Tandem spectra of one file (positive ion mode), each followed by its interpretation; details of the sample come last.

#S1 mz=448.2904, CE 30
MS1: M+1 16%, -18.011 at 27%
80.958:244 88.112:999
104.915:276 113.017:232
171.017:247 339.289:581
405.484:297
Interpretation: Low-mass fragments fit 88.112 C5H14N+. Ranked ion formulas (unconfirmed): C22H42NO8+ 0.23. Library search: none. It comes off at 4.0 min.

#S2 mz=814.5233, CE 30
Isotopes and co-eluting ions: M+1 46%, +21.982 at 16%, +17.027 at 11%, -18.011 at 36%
86.096:31 184.073:999 [C5H15NO4P+]
814.514:31 [C43H77NO11P+ (precursor)]
Interpretation: Ion formula probably C43H77NO11P+. Estimated probability 0.68. It comes off at 4.0 min.

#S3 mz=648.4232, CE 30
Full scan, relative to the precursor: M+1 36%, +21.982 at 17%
184.073:999 [C5H15NO4P+] 648.431:58
Interpretation: Ion formula probably C33H63NO9P+. A better scan would help confirm this. Estimated probability 0.70. It comes off at 4.0 min.

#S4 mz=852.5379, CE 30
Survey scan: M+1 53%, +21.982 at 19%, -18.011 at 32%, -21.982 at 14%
184.073:999 [C5H15NO4P+] 852.536:33 [C46H79NO11P+ (precursor)]
Interpretation: Ion formula probably C46H79NO11P+. Estimated probability 0.81. It comes off at 4.0 min.

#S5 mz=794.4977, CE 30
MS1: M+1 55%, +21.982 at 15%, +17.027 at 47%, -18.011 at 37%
86.096:42 [C5H12N+] 184.052:36
184.073:999 [C5H15NO4P+] 611.419:35
Interpretation: Probably PS 37:6, C43H72NO10P, as [M+H]+. Estimated probability 0.70. It comes off at 4.0 min.

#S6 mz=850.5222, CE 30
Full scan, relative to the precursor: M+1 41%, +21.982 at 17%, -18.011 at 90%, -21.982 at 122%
184.073:999 [C5H15NO4P+] 667.454:49
850.530:33 [C46H77NO11P+ (precursor)]
Interpretation: Ion formula probably C46H77NO11P+. Estimated probability 0.82. It comes off at 4.0 min.

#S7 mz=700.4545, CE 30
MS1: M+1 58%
86.096:40 184.073:999 [C5H15NO4P+]
185.077:124
Interpretation: Probably PS 31:2, C37H68NO10P, as [M+H-H2O]+. A better scan would help confirm this. Estimated probability 0.77. It comes off at 4.0 min.

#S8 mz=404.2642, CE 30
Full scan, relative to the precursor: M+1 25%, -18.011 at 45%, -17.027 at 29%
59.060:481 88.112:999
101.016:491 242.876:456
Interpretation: Ion formula probably C20H38NO7+. A better scan would help confirm this. Some main peaks are unassigned, so the spectrum may be mixed. It comes off at 4.0 min.

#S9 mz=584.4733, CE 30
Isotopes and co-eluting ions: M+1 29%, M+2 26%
71.086:154 [C5H11+] 89.059:880 [C4H9O2+]
133.086:999 [C6H13O3+] 177.112:218 [C8H17O4+]
341.305:201 371.227:163 [C16H35O9+]
Interpretation: [M+NH4]+ of C30H62O9; a weak lead is CCCCCCCCCCCCCCOCCOCCOCCOCCOCCOCCOCCOCCO or something close to it. Likely class: Organooxygen compounds. Estimated probability 0.60. It comes off at 4.0 min.
Ranked candidates for C30H62O9 [M+NH4]+: CCCCCCCCCCCCCCOCCOCCOCCOCCOCCOCCOCCOCCO 0.60; other 0.40

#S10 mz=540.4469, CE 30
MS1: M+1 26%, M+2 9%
57.895:84 59.060:85
71.086:85 [C5H11+] 88.112:130
89.060:999 102.128:94
108.089:87 123.117:95 [C9H15+]
133.086:831 177.112:205
202.109:85 327.201:251 [C14H31O8+]
453.238:83
Interpretation: [M+NH4]+ of C28H58O8; a weak lead is CCCCCCCCCCCCCCOCCOCCOCCOCCOCCOCCOCCO or something close to it. Likely class: Organooxygen compounds. Estimated probability 0.58. It comes off at 4.1 min.
Ranked candidates for C28H58O8 [M+NH4]+: CCCCCCCCCCCCCCOCCOCCOCCOCCOCCOCCOCCO 0.58; other 0.42

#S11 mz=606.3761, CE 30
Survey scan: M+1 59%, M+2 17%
159.966:64 184.073:999 [C5H15NO4P+]
236.947:74 298.014:62
341.307:76 465.359:119
606.380:114 [C30H57NO9P+ (precursor)]
Interpretation: Ion formula probably C30H57NO9P+. Estimated probability 0.55. It comes off at 4.0 min.

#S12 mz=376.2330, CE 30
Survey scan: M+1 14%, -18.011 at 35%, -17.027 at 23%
88.112:999 [C5H14N+] 97.065:629 [C6H9O+]
111.063:424 123.080:507 [C8H11O+]
238.777:398 322.150:404
Interpretation: Ion formula probably C18H34NO7+. A better scan would help confirm this. Estimated probability 0.84. It comes off at 4.0 min.

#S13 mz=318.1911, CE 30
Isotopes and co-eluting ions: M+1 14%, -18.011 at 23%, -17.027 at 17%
75.100:281 97.065:999 [C6H9O+]
99.044:799 [C5H7O2+] 113.060:439 [C6H9O2+]
115.075:483 [C6H11O2+] 123.080:422 [C8H11O+]
128.016:272 157.086:428 [C8H13O3+]
Interpretation: Ion formula probably C15H28NO6+. Estimated probability 0.87. It comes off at 4.0 min.

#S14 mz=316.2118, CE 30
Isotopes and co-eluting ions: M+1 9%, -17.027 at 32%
102.091:418 [C5H12NO+] 111.044:999 [C6H7O2+]
111.080:472 [C7H11O+] 316.211:915 [C16H30NO5+ (precursor)]
Interpretation: Ion formula probably C16H30NO5+. Estimated probability 0.90. It comes off at 4.0 min.

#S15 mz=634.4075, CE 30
84.081:111 [C5H10N+] 102.091:544 [C5H12NO+]
123.116:206 [C9H15+] 166.159:75 [C11H20N+]
184.073:999 [C5H15NO4P+] 184.170:87 [C11H22NO+]
202.107:235 [C9H16NO4+] 284.187:95
285.182:91 [C12H30O5P+] 302.196:49 [C15H28NO5+]
325.721:57 334.727:121
335.230:41 375.765:97
376.268:47 [C19H38NO6+] 385.271:58 [C18H42O6P+]
476.316:135 476.818:69
485.289:82 534.026:44
567.366:54 [C28H56O9P+ (loss of C4H5N)] 585.379:44
Interpretation: A weak lead: PC 24:2;O, C32H60NO9P, [M+H]+. A better scan would help confirm this. Estimated probability 0.79. The spectrum may be mixed. It comes off at 4.1 min.

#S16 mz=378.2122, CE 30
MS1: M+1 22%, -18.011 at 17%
67.054:655 [C5H7+] 85.064:630 [C5H9O+]
88.112:826 97.065:983 [C6H9O+]
99.044:993 [C5H7O2+] 111.080:999 [C7H11O+]
115.076:713 [C6H11O2+] 123.080:751 [C8H11O+]
Interpretation: The ion is C17H32NO8+. A better scan would help confirm this. Estimated probability 0.96. It comes off at 4.1 min.

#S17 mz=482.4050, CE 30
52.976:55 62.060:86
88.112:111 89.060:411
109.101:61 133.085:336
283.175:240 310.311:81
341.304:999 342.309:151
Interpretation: C25H56NO7+; most likely C25H52O7 as [M+NH4]+. No structure assigned. Some main peaks are unassigned, so the spectrum may be mixed. The spectrum may be mixed. It comes off at 4.0 min.

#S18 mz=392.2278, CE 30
60.071:249 88.112:317 [C5H14N+]
97.065:475 [C6H9O+] 113.060:420 [C6H9O2+]
149.024:999 [C8H5O3+] 150.027:370
329.207:267
Interpretation: Ion formula probably C18H34NO8+. A better scan would help confirm this. Estimated probability 0.73. The spectrum may be mixed. It comes off at 4.0 min.

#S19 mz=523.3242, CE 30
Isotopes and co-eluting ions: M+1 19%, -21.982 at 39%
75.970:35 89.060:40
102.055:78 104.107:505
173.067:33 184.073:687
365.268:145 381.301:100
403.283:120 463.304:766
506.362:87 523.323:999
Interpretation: Low-mass fragments fit 104.107 C5H14NO+, 89.060 C4H9O2+. No confident formula. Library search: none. It comes off at 4.0 min.

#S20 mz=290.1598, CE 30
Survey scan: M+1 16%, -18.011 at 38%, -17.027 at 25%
55.913:175 101.060:205 [C5H9O2+]
155.863:208 169.085:999 [C9H13O3+]
227.131:212 265.774:182
Interpretation: The ion is C13H24NO6+. A better scan would help confirm this. Estimated probability 0.93. It comes off at 4.0 min.

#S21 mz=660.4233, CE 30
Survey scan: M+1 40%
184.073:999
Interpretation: Ranked ion formulas (unconfirmed): C34H63NO9P+ 0.74. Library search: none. It comes off at 4.1 min.

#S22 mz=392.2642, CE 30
68.979:326 71.085:388 [C5H11+]
75.889:332 88.112:763 [C5H14N+]
97.065:618 [C6H9O+] 99.044:371 [C5H7O2+]
113.059:449 [C6H9O2+] 149.023:999 [C8H5O3+]
150.027:429
Interpretation: Ion formula probably C19H38NO7+. Estimated probability 0.51. The spectrum may be mixed. It comes off at 4.0 min.

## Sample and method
Instrument: Thermo Orbitrap ID-X Tribrid
Run type: pooled QC
Method: positive mode lipidomics, C18
This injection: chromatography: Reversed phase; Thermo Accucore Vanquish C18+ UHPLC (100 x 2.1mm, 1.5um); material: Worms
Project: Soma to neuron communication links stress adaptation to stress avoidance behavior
